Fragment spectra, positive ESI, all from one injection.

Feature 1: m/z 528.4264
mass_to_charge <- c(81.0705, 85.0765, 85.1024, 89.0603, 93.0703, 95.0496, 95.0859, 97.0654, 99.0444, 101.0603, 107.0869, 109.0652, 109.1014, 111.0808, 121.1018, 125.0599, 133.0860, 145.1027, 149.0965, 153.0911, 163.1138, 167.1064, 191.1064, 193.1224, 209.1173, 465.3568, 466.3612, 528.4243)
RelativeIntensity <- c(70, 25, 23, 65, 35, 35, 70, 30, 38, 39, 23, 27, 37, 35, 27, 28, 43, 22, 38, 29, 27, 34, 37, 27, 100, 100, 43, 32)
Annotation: Ranked ion formulas (unconfirmed): C30H58NO6+ 0.81. Under C30H58NO6+: fragments: 465.3568 C28H49O5+, 209.1173 C12H17O3+, 193.1224 C12H17O2+, 191.1064 C12H15O2+, 167.1064 C10H15O2+, 153.0911 C9H13O2+, 125.0599 C7H9O2+, 111.0808 C7H11O+, 109.1014 C8H13+, 109.0652 C7H9O+, 101.0603 C5H9O2+, 99.0444 C5H7O2+, 97.0654 C6H9O+, 95.0859 C7H11+, 95.0496 C6H7O+, 93.0703 C7H9+, 81.0705 C6H9+. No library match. tR 357 s.

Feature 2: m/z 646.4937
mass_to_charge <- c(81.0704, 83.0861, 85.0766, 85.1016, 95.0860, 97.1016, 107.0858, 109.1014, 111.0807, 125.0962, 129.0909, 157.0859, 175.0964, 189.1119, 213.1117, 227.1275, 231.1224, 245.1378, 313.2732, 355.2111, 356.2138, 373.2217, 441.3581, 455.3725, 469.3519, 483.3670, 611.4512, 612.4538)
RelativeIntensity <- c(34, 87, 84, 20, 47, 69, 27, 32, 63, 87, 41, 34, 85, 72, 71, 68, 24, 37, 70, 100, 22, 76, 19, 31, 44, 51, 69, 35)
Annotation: Low-mass fragments fit 157.0859 C8H13O3+, 129.0909 C7H13O2+, 111.0807 C7H11O+, 109.1014 C8H13+, 107.0858 C8H11+, 97.1016 C7H13+, 95.0860 C7H11+, 85.1016 C6H13+, 85.0766 C4H9N2+, 83.0861 C6H11+, 81.0704 C6H9+. Formula: undetermined. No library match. tR 358 s.

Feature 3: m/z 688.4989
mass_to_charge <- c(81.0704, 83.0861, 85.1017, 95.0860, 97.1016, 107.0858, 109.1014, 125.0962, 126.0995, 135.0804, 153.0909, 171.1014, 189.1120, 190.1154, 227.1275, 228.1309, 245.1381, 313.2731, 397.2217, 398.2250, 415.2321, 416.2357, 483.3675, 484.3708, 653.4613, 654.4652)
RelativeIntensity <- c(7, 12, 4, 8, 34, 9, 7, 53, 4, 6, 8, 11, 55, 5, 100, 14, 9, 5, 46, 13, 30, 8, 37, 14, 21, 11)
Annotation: Tentative composition C37H70NO10+. tR 359 s.
Peak formulas, by exact mass: 81.0704 C6H9+ | 83.0861 C6H11+ | 85.1017 C6H13+ | 95.0860 C7H11+ | 97.1016 C7H13+ | 107.0858 C8H11+ | 109.1014 C8H13+ | 153.0909 C9H13O2+ | 171.1014 C9H15O3+ | 189.1120 C9H17O4+ | 227.1275 C12H19O4+ | 245.1381 C12H21O5+ | 313.2731 C19H37O3+ | 415.2321 C21H35O8+ | 483.3675 C28H51O6+ | 653.4613 C37H65O9+

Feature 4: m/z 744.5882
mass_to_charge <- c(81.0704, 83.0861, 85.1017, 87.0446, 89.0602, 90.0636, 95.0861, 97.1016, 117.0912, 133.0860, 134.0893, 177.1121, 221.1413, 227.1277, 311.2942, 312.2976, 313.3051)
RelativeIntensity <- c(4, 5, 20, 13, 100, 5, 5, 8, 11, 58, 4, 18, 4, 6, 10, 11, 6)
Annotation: Low-mass fragments fit 133.0860 C6H13O3+, 117.0912 C6H13O2+, 97.1016 C7H13+, 89.0602 C4H9O2+, 87.0446 C4H7O2+, 85.1017 C6H13+, 83.0861 C6H11+. Formula: undetermined. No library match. tR 359 s.

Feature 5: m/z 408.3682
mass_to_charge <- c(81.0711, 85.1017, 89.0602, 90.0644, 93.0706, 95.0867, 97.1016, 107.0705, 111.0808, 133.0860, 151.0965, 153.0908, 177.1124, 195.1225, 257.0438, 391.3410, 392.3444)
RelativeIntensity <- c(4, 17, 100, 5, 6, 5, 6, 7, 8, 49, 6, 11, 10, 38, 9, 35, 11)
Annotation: Tentatively 2-[2-[2-(2-tetradecoxyethoxy)ethoxy]ethoxy]ethanol, CCCCCCCCCCCCCCOCCOCCOCCOCCO or a related isomer (C22H46O5, [M+NH4]+). Likely class: Organooxygen compounds. Estimated probability 0.69. tR 359 s.
Peak formulas, by exact mass: 85.1017 C6H13+ | 93.0706 C7H9+ | 97.1016 C7H13+ | 107.0705 C4H11O3+ | 111.0808 C7H11O+ | 151.0965 C6H15O4+ | 153.0908 C9H13O2+ | 195.1225 C8H19O5+ | 391.3410 C22H47O5+
Candidates for C22H46O5 [M+NH4]+, with the chance of each: 2-[2-[2-(2-tetradecoxyethoxy)ethoxy]ethoxy]ethanol, CCCCCCCCCCCCCCOCCOCCOCCOCCO 0.69 | something else 0.31

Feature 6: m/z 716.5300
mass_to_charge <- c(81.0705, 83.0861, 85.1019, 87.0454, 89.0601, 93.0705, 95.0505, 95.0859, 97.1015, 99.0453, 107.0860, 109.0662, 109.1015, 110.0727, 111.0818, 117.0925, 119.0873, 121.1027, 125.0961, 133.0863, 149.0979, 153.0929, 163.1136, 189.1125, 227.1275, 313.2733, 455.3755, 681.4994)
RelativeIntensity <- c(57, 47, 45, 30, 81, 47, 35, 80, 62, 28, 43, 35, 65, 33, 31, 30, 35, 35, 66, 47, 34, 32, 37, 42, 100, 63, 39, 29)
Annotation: The ion is C39H74NO10+. A better scan would help confirm this. Estimated probability 0.90. tR 359 s.
Peak formulas, by exact mass: 81.0705 C6H9+ | 83.0861 C6H11+ | 85.1019 C6H13+ | 93.0705 C7H9+ | 95.0859 C7H11+ | 97.1015 C7H13+ | 107.0860 C8H11+ | 109.1015 C8H13+ | 189.1125 C9H17O4+ | 227.1275 C12H19O4+ | 313.2733 C19H37O3+ | 455.3755 C27H51O5+

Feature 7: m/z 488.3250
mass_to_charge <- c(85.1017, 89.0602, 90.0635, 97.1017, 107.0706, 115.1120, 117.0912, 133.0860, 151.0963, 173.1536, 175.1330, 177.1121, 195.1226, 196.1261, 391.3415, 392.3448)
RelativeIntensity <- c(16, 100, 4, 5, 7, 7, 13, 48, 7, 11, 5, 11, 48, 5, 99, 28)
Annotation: [M+NH4]+ of C22H46O8S; probably CCCCCCCCCCCCCCOCCOCCOCCOCCOS(=O)(=O)O or a near isomer. Estimated probability 0.72. tR 359 s.
Peak formulas, by exact mass: 85.1017 C6H13+ | 89.0602 C4H9O2+ | 97.1017 C7H13+ | 107.0706 C4H11O3+ | 115.1120 C7H15O+ | 117.0912 C6H13O2+ | 133.0860 C6H13O3+ | 151.0963 C6H15O4+ | 173.1536 C10H21O2+ | 175.1330 C9H19O3+ | 177.1121 C8H17O4+ | 195.1226 C8H19O5+ | 391.3415 C22H47O5+
Candidates for C22H46O8S [M+NH4]+, with the chance of each: CCCCCCCCCCCCCCOCCOCCOCCOCCOS(=O)(=O)O 0.72 | something else 0.28

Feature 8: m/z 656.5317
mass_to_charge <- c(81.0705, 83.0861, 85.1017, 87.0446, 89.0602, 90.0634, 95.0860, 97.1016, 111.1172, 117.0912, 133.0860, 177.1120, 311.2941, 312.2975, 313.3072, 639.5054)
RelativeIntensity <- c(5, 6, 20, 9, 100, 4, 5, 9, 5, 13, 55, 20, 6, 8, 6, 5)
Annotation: Tentatively CCCCCCCCCCCCCCCCOCCOCCOCCOCCOCCOCCOCCOCCOCCO or a related isomer (C34H70O10, [M+NH4]+). Likely class: Organooxygen compounds. Estimated probability 0.65. tR 360 s.
Peak formulas, by exact mass: 81.0705 C6H9+ | 83.0861 C6H11+ | 85.1017 C6H13+ | 87.0446 C4H7O2+ | 95.0860 C7H11+ | 97.1016 C7H13+ | 111.1172 C8H15+ | 117.0912 C6H13O2+ | 311.2941 C20H39O2+ | 639.5054 C34H71O10+
Candidates for C34H70O10 [M+NH4]+, with the chance of each: CCCCCCCCCCCCCCCCOCCOCCOCCOCCOCCOCCOCCOCCOCCO 0.65 | something else 0.35

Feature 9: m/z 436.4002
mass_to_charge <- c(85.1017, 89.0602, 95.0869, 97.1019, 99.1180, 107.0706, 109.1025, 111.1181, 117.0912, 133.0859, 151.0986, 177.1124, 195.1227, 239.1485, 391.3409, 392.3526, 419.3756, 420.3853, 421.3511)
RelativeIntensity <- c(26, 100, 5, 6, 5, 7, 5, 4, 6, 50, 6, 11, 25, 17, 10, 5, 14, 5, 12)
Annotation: Ion C24H54NO5+, likely [M+NH4]+ of C24H50O5; structure open. Estimated probability 0.83. tR 360 s.
Peak formulas, by exact mass: 85.1017 C6H13+ | 97.1019 C7H13+ | 107.0706 C4H11O3+ | 117.0912 C6H13O2+ | 195.1227 C8H19O5+ | 391.3409 C22H47O5+
Candidates for C24H50O5 [M+NH4]+, with the chance of each: 2-[2-[2-(2-hexadecoxyethoxy)ethoxy]ethoxy]ethanol, CCCCCCCCCCCCCCCCOCCOCCOCCOCCO 0.50 | something else 0.50

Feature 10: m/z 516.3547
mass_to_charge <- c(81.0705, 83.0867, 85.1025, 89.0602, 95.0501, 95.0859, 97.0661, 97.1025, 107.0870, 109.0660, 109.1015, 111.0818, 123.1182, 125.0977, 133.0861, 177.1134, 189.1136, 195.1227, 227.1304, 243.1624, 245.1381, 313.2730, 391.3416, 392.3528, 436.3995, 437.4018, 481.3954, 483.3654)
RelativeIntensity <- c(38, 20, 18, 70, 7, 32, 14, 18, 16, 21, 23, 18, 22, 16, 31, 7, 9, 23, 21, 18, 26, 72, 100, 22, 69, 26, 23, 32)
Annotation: Tentative composition C24H54NO8S+. The call may need more than this one scan. tR 360 s.

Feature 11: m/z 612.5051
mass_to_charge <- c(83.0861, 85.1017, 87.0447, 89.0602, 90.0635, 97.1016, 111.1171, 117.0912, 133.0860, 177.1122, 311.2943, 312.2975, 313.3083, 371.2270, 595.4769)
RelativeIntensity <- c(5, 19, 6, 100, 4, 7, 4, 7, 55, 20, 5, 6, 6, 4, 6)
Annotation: Tentatively CCCCCCCCCCCCCCCCOCCOCCOCCOCCOCCOCCOCCOCCO or a related isomer (C32H66O9, [M+NH4]+). Estimated probability 0.54. tR 360 s.
Peak formulas, by exact mass: 83.0861 C6H11+ | 85.1017 C6H13+ | 87.0447 C4H7O2+ | 97.1016 C7H13+ | 111.1171 C8H15+ | 117.0912 C6H13O2+ | 311.2943 C20H39O2+ | 371.2270 C16H35O9+ | 595.4769 C32H67O9+
Candidates for C32H66O9 [M+NH4]+, with the chance of each: CCCCCCCCCCCCCCCCOCCOCCOCCOCCOCCOCCOCCOCCO 0.54 | something else 0.46

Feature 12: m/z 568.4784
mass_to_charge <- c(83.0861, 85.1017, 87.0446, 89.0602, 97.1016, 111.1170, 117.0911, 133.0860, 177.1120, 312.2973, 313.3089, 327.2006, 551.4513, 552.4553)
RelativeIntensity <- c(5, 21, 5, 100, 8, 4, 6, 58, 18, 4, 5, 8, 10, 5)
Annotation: Tentatively CCCCCCCCCCCCCCCCOCCOCCOCCOCCOCCOCCOCCO or a related isomer (C30H62O8, [M+NH4]+). Estimated probability 0.69. tR 360 s.
Peak formulas, by exact mass: 83.0861 C6H11+ | 85.1017 C6H13+ | 87.0446 C4H7O2+ | 97.1016 C7H13+ | 111.1170 C8H15+ | 117.0911 C6H13O2+ | 327.2006 C14H31O8+ | 551.4513 C30H63O8+
Candidates for C30H62O8 [M+NH4]+, with the chance of each: CCCCCCCCCCCCCCCCOCCOCCOCCOCCOCCOCCOCCO 0.69 | something else 0.31

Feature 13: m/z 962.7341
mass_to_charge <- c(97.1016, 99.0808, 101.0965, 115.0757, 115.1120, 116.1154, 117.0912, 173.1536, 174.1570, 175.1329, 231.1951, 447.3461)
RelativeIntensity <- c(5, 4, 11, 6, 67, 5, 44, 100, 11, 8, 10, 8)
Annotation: Tentative composition C49H104NO16+. Estimated probability 0.50. tR 361 s.
Peak formulas, by exact mass: 97.1016 C7H13+ | 99.0808 C6H11O+ | 101.0965 C6H13O+ | 115.0757 C6H11O2+ | 115.1120 C7H15O+ | 117.0912 C6H13O2+ | 173.1536 C10H21O2+ | 175.1329 C9H19O3+ | 231.1951 C13H27O3+ | 447.3461 C28H47O4+
Candidates for C49H100O16 [M+NH4]+, with the chance of each: CCCCOCC(C)OCC(C)OCC(C)OCC(C)OCC(C)OCC(C)OCC(C)OCC(C)OCC(C)OCC(C)OCC(C)OCC(C)OCC(C)OCC(C)OCC(C)O (in silico) 0.13 | something else 0.87

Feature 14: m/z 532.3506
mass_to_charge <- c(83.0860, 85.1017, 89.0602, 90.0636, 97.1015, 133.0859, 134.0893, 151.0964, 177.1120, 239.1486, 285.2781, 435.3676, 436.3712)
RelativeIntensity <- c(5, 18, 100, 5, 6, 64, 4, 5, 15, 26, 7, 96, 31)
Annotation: Tentatively CCCCCCCCCCCCCCOCCOCCOCCOCCOCCOS(=O)(=O)O or a related isomer (C24H50O9S, [M+NH4]+). Estimated probability 0.59. tR 362 s.
Peak formulas, by exact mass: 83.0860 C6H11+ | 85.1017 C6H13+ | 89.0602 C4H9O2+ | 97.1015 C7H13+ | 133.0859 C6H13O3+ | 151.0964 C6H15O4+ | 177.1120 C8H17O4+ | 239.1486 C10H23O6+ | 285.2781 C18H37O2+ | 435.3676 C24H51O6+
Candidates for C24H50O9S [M+NH4]+, with the chance of each: CCCCCCCCCCCCCCOCCOCCOCCOCCOCCOS(=O)(=O)O 0.59 | something else 0.41

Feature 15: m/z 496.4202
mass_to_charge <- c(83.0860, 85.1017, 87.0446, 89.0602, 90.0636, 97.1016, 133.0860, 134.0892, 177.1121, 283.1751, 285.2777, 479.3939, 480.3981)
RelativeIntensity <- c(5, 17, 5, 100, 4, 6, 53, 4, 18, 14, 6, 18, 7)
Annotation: Tentatively 3,6,9,12,15,18-Hexaoxadotriacontan-1-ol, CCCCCCCCCCCCCCOCCOCCOCCOCCOCCOCCO or a related isomer (C26H54O7, [M+NH4]+). Likely class: Organooxygen compounds. Estimated probability 0.59. tR 362 s.
Peak formulas, by exact mass: 83.0860 C6H11+ | 85.1017 C6H13+ | 87.0446 C4H7O2+ | 97.1016 C7H13+ | 283.1751 C12H27O7+ | 479.3939 C26H55O7+
Candidates for C26H54O7 [M+NH4]+, with the chance of each: 3,6,9,12,15,18-Hexaoxadotriacontan-1-ol, CCCCCCCCCCCCCCOCCOCCOCCOCCOCCOCCO 0.59 | something else 0.41

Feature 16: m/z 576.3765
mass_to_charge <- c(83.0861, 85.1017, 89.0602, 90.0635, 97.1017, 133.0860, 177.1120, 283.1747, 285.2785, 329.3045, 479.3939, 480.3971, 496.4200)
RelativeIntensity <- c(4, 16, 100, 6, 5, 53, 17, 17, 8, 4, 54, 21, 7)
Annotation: Tentatively CCCCCCCCCCCCCCOCCOCCOCCOCCOCCOCCOS(=O)(=O)O or a related isomer (C26H54O10S, [M+NH4]+). Estimated probability 0.54. tR 362 s.
Peak formulas, by exact mass: 83.0861 C6H11+ | 85.1017 C6H13+ | 89.0602 C4H9O2+ | 97.1017 C7H13+ | 133.0860 C6H13O3+ | 177.1120 C8H17O4+ | 283.1747 C12H27O7+ | 285.2785 C18H37O2+ | 329.3045 C20H41O3+ | 479.3939 C26H55O7+
Candidates for C26H54O10S [M+NH4]+, with the chance of each: CCCCCCCCCCCCCCOCCOCCOCCOCCOCCOCCOS(=O)(=O)O 0.54 | something else 0.46

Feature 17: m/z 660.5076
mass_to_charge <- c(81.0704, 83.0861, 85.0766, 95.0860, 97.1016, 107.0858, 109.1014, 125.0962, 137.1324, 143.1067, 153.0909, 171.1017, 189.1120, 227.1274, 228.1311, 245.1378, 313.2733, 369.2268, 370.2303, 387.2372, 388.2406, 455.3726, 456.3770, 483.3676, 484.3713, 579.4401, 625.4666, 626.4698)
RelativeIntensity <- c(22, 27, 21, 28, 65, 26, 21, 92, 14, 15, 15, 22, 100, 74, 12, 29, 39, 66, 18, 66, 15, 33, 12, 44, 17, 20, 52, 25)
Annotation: Low-mass fragments fit 171.1017 C9H15O3+, 143.1067 C8H15O2+, 137.1324 C10H17+, 109.1014 C8H13+, 107.0858 C8H11+, 97.1016 C7H13+, 95.0860 C7H11+, 85.0766 C4H9N2+, 83.0861 C6H11+, 81.0704 C6H9+. Formula: undetermined. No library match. tR 362 s.

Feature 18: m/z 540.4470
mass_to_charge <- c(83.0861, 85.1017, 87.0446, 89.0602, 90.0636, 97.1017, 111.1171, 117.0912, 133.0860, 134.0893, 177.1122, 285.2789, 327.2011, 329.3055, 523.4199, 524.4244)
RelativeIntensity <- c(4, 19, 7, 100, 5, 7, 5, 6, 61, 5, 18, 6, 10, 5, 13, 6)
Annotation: Tentatively CCCCCCCCCCCCCCOCCOCCOCCOCCOCCOCCOCCO or a related isomer (C28H58O8, [M+NH4]+). Estimated probability 0.52. tR 362 s.
Peak formulas, by exact mass: 83.0861 C6H11+ | 85.1017 C6H13+ | 87.0446 C4H7O2+ | 97.1017 C7H13+ | 111.1171 C8H15+ | 117.0912 C6H13O2+ | 285.2789 C18H37O2+ | 327.2011 C14H31O8+ | 523.4199 C28H59O8+
Candidates for C28H58O8 [M+NH4]+, with the chance of each: CCCCCCCCCCCCCCOCCOCCOCCOCCOCCOCCOCCO 0.52 | something else 0.48

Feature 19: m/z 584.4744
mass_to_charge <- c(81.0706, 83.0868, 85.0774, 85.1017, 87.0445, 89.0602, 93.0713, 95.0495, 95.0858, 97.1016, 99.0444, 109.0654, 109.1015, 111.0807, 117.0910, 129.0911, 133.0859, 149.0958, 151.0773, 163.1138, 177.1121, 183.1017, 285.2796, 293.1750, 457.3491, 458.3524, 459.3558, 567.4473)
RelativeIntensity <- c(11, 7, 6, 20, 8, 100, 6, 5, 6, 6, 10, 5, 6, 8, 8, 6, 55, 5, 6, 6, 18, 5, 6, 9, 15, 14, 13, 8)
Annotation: Ion C30H66NO9+, likely [M+NH4]+ of C30H62O9; structure open. A better scan would help confirm this. Estimated probability 0.92. tR 363 s.
Peak formulas, by exact mass: 81.0706 C6H9+ | 85.1017 C6H13+ | 87.0445 C4H7O2+ | 89.0602 C4H9O2+ | 95.0495 C6H7O+ | 95.0858 C7H11+ | 97.1016 C7H13+ | 99.0444 C5H7O2+ | 109.0654 C7H9O+ | 109.1015 C8H13+ | 111.0807 C7H11O+ | 117.0910 C6H13O2+ | 129.0911 C7H13O2+ | 133.0859 C6H13O3+ | 177.1121 C8H17O4+ | 183.1017 C10H15O3+ | 285.2796 C18H37O2+ | 293.1750 C17H25O4+ | 567.4473 C30H63O9+
Candidates for C30H62O9 [M+NH4]+, with the chance of each: CCCCCCCCCCCCCCOCCOCCOCCOCCOCCOCCOCCOCCO 0.42 | something else 0.58

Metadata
Listed for the study as a whole: Homo sapiens, environmental samples
Mass spectrometer: Orbitrap (Q-Exactive)
Study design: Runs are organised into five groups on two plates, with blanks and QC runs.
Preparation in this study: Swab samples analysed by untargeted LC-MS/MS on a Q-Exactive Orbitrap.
Run details: material: swab
